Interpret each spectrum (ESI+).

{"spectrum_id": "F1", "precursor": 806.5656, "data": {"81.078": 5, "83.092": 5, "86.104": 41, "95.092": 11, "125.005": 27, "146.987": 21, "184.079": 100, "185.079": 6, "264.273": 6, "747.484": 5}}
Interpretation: The ion is C46H81NO8P+. Much of the strong signal is not assigned to this ion. tR 365 s.

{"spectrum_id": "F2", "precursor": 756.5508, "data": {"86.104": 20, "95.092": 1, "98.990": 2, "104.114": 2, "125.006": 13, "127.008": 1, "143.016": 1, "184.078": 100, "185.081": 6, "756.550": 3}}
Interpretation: Probably PC 34:3, C42H78NO8P, as [M+H]+. This scan alone may not settle the call. tR 312 s.
Peaks: 184.078: C12H10NO+; 756.550: C42H79NO8P+ (precursor)

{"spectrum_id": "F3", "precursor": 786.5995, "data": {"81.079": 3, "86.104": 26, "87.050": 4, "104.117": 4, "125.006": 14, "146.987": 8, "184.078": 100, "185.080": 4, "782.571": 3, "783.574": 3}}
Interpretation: The ion is C44H85NO8P+. Much of the strong signal is not assigned to this ion. tR 415 s.

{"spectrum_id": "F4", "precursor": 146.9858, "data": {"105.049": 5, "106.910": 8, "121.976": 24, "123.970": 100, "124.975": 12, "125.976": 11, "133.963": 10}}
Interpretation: Reads as inorganic or metal-containing ion. tR 333 s.

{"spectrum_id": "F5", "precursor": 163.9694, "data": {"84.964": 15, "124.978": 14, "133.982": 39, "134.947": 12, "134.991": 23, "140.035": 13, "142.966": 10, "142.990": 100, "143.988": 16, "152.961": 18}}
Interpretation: Unknown. tR 621 s.

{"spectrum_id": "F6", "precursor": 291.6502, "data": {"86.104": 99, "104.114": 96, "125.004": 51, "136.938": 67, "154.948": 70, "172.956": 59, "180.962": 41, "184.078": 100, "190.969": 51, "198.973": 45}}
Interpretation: No confident match or formula. tR 177 s.

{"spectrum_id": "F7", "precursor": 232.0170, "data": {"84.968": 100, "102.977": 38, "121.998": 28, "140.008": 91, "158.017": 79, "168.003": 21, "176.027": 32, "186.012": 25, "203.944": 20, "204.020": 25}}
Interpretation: Neutral losses: CH2O2 to 186.012, CH2O2 + H2O to 168.003, C2H2O3 to 158.017. tR 26 s.

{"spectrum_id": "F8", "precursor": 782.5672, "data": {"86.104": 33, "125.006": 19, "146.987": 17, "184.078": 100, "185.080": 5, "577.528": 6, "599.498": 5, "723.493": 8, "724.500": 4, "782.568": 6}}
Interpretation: A weak lead: PC 36:4, C44H80NO8P, [M+H]+. tR 393 s.
Peaks: 184.078: C12H10NO+; 723.493: C41H72O8P+ (loss of C3H9N); 782.568: C44H81NO8P+ (precursor)

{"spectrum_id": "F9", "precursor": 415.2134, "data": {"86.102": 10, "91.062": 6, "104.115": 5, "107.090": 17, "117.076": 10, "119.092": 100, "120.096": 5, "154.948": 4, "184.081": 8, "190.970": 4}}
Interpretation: Best ion formula, uncertain: C24H31O6+. tR 171 s.

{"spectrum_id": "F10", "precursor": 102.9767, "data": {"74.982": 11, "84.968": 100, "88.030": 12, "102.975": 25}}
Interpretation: Reads as inorganic or metal-containing ion. tR 44 s.

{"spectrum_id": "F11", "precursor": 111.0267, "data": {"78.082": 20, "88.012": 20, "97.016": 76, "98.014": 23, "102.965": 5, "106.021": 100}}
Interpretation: Best ion formula, uncertain: C6H7S+. Much of the strong signal is not assigned to this ion. tR 371 s.

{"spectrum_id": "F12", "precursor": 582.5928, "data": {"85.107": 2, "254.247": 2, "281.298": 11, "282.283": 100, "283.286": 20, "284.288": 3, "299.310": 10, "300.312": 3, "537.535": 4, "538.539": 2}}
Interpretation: Likely N-[2-(hexadecanoylamino)ethyl]octadecanamide, CCCCCCCCCCCCCCCCCC(=O)NCCNC(=O)CCCCCCCCCCCCCCC or a close isomer (C36H72N2O2, [M+NH4]+). tR 353 s.
Peaks: 281.298: C18H37N2+; 282.283: C18H36NO+; 299.310: C18H39N2O+; 537.535: C34H69N2O2+ (loss of C2H7N)
Chance of each structure for C36H72N2O2 [M+NH4]+: N-[2-(hexadecanoylamino)ethyl]octadecanamide, CCCCCCCCCCCCCCCCCC(=O)NCCNC(=O)CCCCCCCCCCCCCCC 0.70; other 0.30

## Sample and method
MS platform: impact
Preparation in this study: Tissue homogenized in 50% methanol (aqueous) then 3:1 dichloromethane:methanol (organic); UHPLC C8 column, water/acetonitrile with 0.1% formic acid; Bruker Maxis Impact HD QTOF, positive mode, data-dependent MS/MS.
Method: organic extract, LC-MS positive
Run type: pooled QC
Dataset: Leishmania major ear infection Apr 2017
